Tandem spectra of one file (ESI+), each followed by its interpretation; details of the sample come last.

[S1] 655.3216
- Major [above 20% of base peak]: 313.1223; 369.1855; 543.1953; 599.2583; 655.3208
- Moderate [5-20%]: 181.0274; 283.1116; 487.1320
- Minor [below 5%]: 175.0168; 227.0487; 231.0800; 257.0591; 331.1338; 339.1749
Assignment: Mass differences fit C4H8 to 599.2583. Ranked ion formulas (unconfirmed): C40H44N2NaO5+, score 0.20. Eluted at 20.3 min.

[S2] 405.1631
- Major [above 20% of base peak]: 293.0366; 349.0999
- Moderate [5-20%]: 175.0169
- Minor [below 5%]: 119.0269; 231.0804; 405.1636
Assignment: Mass differences fit C4H8 to 349.0999. Ranked ion formulas (unconfirmed): C18H31O6P2+, score 0.10. Eluted at 17.2 min.

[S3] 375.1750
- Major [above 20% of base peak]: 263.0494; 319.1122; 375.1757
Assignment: Tentative composition C21H28O4P+. Confidence 0.58. Eluted at 18.8 min.
Peak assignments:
  375.1757 precursor
  319.1122 C17H20O4P+ loss of C4H8
  263.0494 C13H12O4P+

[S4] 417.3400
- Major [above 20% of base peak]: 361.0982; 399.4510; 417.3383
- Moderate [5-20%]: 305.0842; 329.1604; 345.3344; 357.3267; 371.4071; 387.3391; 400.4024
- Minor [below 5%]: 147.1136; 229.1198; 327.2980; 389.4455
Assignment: Tentative composition C27H45O3+. Much of the strong signal is not assigned to this ion. Eluted at 22.8 min.

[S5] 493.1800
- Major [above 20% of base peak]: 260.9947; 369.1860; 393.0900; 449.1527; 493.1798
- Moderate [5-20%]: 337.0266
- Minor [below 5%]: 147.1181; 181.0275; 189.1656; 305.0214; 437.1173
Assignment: Ranked ion formulas (unconfirmed): C21H35O9P2+, score 0.19. Eluted at 16.3 min.

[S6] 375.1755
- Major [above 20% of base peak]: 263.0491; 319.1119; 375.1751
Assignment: Tentative composition C21H28O4P+. Confidence 0.58. Eluted at 17.7 min.
Peak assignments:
  375.1751 precursor
  319.1119 C17H20O4P+ loss of C4H8
  263.0491 C13H12O4P+

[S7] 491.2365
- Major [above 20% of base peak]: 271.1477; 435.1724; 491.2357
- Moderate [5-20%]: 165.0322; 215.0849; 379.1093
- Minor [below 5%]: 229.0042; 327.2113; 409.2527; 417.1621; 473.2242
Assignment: Mass differences fit C4H8 to 435.1724. Ranked ion formulas (unconfirmed): C23H41O7P2+, score 0.76. The first would be C23H40O7P2 as [M+H]+. Assuming C23H41O7P2+: peaks explained: 435.1724 C19H33O7P2+, 379.1093 C15H25O7P2+, 271.1477 C14H24O3P+, 215.0849 C10H16O3P+, 165.0322 C5H10O4P+. Eluted at 24.9 min.

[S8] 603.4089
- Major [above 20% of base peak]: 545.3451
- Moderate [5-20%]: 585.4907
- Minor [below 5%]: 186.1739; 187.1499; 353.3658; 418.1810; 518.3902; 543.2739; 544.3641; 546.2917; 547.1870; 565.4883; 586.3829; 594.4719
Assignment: Ranked ion formulas (unconfirmed): C40H51N4O+, score 0.08. Eluted at 21.3 min.

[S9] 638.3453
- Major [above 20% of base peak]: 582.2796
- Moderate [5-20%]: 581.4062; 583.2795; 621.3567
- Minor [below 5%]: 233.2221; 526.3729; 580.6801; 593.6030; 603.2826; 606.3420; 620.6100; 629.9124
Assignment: Ranked ion formulas (unconfirmed): C29H52NO14+, score 0.09. Eluted at 17.3 min.

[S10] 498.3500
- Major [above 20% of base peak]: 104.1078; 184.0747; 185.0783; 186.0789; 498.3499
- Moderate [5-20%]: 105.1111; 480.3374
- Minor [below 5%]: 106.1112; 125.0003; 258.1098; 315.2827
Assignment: Tentative composition C24H51NO7P+. What was isolated is the M+2 isotope of that ion. Confidence 0.50. Eluted at 22.9 min.

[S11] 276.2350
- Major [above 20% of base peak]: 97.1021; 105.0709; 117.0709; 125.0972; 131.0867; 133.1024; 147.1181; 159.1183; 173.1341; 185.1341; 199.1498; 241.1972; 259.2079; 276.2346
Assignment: Ion C18H30NO+, likely [M+H]+ of C18H29NO; structure open. Confidence 0.88. Eluted at 17.0 min.
Peak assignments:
  276.2346 precursor
  259.2079 C18H27O+ loss of NH3
  241.1972 C18H25+ loss of H2O + NH3
  199.1498 C15H19+ loss of C3H11NO
  173.1341 C13H17+
  159.1183 C12H15+
  147.1181 C11H15+
  133.1024 C10H13+
  131.0867 C10H11+
  125.0972 C8H13O+
  117.0709 C9H9+
  105.0709 C8H9+
  97.1021 C7H13+

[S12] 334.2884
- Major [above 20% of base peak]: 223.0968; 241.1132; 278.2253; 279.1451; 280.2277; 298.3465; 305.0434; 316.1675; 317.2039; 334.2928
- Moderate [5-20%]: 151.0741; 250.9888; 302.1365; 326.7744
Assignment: Mass differences fit C4H8 to 278.2253. Eluted at 17.2 min.

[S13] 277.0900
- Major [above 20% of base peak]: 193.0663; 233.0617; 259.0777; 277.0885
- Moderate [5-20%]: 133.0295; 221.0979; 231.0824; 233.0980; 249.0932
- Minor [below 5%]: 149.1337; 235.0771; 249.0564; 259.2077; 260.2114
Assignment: Tentative composition C18H13O3+. Confidence 0.79. Eluted at 15.3 min.
Peak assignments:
  277.0885 precursor
  259.0777 C18H11O2+ loss of H2O
  249.0932 C17H13O2+ loss of CO
  233.0980 C17H13O+ loss of CO2
  233.0617 C16H9O2+ loss of C2H4O
  231.0824 C17H11O+ loss of CH2O2
  221.0979 C16H13O+ loss of C2O2
  193.0663 C14H9O+ loss of C4H4O2
  133.0295 C8H5O2+

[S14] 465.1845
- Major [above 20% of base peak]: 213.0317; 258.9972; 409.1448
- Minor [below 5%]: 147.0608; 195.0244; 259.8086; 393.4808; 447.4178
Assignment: No confident match or formula. Eluted at 24.7 min.

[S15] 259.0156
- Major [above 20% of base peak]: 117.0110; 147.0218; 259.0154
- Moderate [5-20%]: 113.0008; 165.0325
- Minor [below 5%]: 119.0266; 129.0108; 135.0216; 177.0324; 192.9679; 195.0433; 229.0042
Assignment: Reads as calcium adduct ion (CaC5H14NO6Cl+). Confidence 0.64. Eluted at 24.6 min.

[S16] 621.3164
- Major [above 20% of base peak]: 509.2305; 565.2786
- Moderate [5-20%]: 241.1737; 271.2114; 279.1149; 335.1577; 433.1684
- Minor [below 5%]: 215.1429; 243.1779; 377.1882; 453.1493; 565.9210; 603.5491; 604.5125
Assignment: Composition C33H51O7P2+; not identified further. This scan alone may not settle the call. Eluted at 17.3 min.

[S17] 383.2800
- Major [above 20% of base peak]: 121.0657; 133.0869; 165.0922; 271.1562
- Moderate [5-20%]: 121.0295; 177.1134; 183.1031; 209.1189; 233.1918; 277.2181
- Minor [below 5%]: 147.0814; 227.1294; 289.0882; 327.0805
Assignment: Fragments with one fitting formula: 133.0869 C6H13O3+, 121.0657 C8H9O+. Eluted at 16.9 min.

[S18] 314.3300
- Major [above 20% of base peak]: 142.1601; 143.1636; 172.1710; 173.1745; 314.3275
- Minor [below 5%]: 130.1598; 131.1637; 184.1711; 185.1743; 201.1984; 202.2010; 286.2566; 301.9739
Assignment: Not annotated. Eluted at 17.6 min.

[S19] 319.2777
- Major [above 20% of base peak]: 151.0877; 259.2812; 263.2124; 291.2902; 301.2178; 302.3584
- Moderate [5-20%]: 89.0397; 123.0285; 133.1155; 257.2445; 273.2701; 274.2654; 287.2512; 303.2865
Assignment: Mass differences fit CH4O to 287.2512. Fragments with one fitting formula: 89.0397 C7H5+. Eluted at 15.9 min.

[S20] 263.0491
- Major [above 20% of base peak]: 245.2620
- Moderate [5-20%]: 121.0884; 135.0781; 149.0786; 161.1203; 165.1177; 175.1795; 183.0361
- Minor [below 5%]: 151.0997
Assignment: Tentative composition C13H12O4P+. This scan alone may not settle the call. Much of the strong signal is not assigned to this ion. Eluted at 18.8 min.

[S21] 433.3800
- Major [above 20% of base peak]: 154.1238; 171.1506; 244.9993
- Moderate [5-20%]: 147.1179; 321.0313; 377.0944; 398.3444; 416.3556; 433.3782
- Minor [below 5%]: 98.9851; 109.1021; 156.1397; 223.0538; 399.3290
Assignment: Fragments with one fitting formula: 171.1506 C9H19N2O+, 154.1238 C9H16NO+, 147.1179 C11H15+. Eluted at 25.4 min.

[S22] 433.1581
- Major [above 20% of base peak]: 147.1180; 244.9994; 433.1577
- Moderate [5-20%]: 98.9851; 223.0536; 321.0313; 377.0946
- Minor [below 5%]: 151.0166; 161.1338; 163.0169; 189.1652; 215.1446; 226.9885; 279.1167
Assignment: Mass differences fit C4H8 to 377.0946. Fragments with one fitting formula: 161.1338 C12H17+, 147.1180 C11H15+. Ranked ion formulas (unconfirmed): C19H31O7P2+, score 0.22. Eluted at 24.3 min.

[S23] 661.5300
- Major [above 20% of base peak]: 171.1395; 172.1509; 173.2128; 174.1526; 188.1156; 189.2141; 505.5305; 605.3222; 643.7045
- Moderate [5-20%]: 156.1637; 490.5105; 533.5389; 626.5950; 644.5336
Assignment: Fragments with one fitting formula: 171.1395 C10H19O2+. Eluted at 23.7 min.

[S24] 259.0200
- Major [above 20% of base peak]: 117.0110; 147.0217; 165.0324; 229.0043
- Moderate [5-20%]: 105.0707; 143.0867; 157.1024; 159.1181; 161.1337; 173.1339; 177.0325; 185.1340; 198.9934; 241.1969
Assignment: No confident match or formula. Eluted at 17.3 min.

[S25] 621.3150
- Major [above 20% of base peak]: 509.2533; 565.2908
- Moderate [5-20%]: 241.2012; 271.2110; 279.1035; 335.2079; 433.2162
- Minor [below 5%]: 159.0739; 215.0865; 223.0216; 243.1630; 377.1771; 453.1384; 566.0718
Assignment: Ion C33H51O7P2+, likely [M+H]+ of C33H50O7P2; structure open. Likely class: Benzene and substituted derivatives. This scan alone may not settle the call. Confidence 0.89. Eluted at 21.7 min.
Structure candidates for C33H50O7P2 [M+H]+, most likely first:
  CC(C)(C)c1ccc(OP2OCC3(CO2)COP(=O)(Oc2ccc(C(C)(C)C)cc2C(C)(C)C)OC3)c(C(C)(C)C)c1, p=0.29
  CC(C)(C)c1ccc(OP2(=O)OCC3(CO2)COP(=O)(c2ccc(C(C)(C)C)cc2C(C)(C)C)OC3)c(C(C)(C)C)c1 (in silico), p=0.03
  not listed, p=0.68
Peak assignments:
  565.2908 C30H47O6P2+ loss of C3H4O
  279.1035 C18H15O3+
  215.0865 C17H11+

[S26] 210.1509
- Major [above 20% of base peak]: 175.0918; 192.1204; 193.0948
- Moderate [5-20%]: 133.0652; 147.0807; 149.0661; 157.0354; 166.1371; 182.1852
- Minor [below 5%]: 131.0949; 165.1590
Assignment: Tentative composition C12H20NO2+. Much of the strong signal is not assigned to this ion. Eluted at 17.6 min.

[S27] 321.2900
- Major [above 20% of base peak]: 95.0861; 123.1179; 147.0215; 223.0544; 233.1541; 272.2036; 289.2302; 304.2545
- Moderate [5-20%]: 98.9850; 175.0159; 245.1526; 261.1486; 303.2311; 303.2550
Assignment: Fragments with one fitting formula: 123.1179 C9H15+, 95.0861 C7H11+. Eluted at 17.1 min.

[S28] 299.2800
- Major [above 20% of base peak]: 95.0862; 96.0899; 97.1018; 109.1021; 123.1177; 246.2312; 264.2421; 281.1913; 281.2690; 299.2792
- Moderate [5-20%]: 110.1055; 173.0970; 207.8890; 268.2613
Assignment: Mass differences fit H2O to 281.2690, H2O + NH3 to 264.2421. Fragments with one fitting formula: 97.1018 C7H13+, 95.0862 C7H11+. Eluted at 20.2 min.

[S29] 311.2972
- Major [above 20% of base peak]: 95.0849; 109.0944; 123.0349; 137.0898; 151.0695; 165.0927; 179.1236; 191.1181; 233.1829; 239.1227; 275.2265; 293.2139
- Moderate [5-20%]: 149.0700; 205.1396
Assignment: Tentative composition C20H39O2+. Much of the strong signal is not assigned to this ion. Eluted at 23.2 min.

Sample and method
Organism: Mus musculus
Acquired on: LTQ Orbitrap Velos
Preparation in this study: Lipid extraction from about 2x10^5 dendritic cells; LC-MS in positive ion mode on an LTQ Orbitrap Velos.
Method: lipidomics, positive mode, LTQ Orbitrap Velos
Treatment: West Nile virus wild type (WNV-NY)
Material: dendritic cells
Time: 24 h
Project: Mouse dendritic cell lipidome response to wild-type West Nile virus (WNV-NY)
